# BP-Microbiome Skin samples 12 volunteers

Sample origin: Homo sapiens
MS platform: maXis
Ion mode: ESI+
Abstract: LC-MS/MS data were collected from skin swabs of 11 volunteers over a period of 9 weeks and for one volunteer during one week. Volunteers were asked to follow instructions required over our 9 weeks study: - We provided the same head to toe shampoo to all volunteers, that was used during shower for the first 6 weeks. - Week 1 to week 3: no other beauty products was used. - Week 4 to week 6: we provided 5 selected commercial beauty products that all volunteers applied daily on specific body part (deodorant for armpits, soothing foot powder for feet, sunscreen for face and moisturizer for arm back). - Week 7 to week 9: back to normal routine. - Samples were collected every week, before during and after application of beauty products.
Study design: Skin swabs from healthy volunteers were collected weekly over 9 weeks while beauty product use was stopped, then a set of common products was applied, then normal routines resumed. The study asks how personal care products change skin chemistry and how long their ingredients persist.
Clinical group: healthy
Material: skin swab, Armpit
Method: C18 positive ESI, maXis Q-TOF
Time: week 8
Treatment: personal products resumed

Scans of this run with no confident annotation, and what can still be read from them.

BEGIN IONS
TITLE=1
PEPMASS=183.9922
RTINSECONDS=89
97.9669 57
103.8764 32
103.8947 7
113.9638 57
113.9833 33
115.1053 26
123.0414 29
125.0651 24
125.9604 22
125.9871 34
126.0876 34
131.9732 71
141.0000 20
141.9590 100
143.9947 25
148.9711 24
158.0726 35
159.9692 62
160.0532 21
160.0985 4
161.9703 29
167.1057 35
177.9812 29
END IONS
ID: Reads as inorganic or metal-containing ion. A better scan would help confirm this. Estimated probability 0.76.

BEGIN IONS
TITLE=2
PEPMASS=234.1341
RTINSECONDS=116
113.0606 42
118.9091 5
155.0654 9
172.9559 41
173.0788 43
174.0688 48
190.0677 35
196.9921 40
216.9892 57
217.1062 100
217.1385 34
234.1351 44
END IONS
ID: Best ion formula, uncertain: C10H20NO5+. The call may need more than this one scan.

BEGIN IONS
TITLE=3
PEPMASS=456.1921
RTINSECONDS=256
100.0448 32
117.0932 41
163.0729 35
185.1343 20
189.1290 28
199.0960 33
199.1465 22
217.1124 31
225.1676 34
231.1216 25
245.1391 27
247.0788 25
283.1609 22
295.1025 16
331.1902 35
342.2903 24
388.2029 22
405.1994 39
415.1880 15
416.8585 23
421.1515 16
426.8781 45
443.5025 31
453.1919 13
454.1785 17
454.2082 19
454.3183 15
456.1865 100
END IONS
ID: Neutral losses: H2O + NH3 to 421.1515.

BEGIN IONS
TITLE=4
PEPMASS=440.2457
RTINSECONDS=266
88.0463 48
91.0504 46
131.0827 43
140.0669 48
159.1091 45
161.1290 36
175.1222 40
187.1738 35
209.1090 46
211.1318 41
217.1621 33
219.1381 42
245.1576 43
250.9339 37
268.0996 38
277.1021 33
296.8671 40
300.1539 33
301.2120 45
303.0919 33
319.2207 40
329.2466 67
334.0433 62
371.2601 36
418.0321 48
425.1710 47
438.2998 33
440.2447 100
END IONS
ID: C21H39NNaO5S+; most likely C21H39NO5S as [M+Na]+. No structure assigned. This ion alone may not settle the call. Estimated probability 0.84.
Fragment ions: 140.0669 = C5H11NNaO2+; 217.1621 = C12H25OS+; 219.1381 = C14H19O2+; 245.1576 = C13H25O2S+; 268.0996 = C11H19NNaO3S+; 301.2120 = C18H30NaO2+; 329.2466 = C20H34NaO2+; 371.2601 = C21H39O3S+ (NNaO2 lost); 440.2447 = C21H39NNaO5S+ precursor

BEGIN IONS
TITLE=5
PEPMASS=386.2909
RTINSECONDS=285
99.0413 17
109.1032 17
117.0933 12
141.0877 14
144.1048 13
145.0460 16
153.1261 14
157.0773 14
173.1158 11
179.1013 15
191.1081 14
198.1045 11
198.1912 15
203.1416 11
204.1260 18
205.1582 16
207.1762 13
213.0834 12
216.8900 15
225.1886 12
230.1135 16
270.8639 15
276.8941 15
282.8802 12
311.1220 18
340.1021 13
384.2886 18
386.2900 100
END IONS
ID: Best ion formula, uncertain: C21H40NO5+. A better scan would help confirm this. Some main peaks are unassigned, so the spectrum may be mixed.

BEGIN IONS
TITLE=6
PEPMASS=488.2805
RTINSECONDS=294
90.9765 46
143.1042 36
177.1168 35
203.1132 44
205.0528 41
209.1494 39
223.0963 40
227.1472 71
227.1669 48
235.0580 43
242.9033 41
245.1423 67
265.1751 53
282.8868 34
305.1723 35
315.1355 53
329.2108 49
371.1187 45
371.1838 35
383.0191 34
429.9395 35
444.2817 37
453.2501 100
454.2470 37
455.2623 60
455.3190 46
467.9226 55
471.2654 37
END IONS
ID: Best ion formula, uncertain: C26H43KNO5+. This ion alone may not settle the call. Some main peaks are unassigned, so the spectrum may be mixed.

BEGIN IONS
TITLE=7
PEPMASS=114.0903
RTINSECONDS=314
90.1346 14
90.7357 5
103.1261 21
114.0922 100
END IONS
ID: The ion is C6H12NO+. A better scan would help confirm this.

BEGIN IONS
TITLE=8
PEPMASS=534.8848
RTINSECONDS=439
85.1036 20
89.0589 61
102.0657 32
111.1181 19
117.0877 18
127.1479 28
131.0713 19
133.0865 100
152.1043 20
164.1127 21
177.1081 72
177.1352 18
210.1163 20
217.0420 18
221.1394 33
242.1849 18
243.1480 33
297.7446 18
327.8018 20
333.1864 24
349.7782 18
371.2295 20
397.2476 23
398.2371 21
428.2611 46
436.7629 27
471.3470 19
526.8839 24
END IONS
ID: Fragments with one fitting formula: 127.1479 C9H19+, 111.1181 C8H15+, 89.0589 C4H9O2+. Commonly read as 89.0589 (polyethylene glycol unit), though other structures fit.
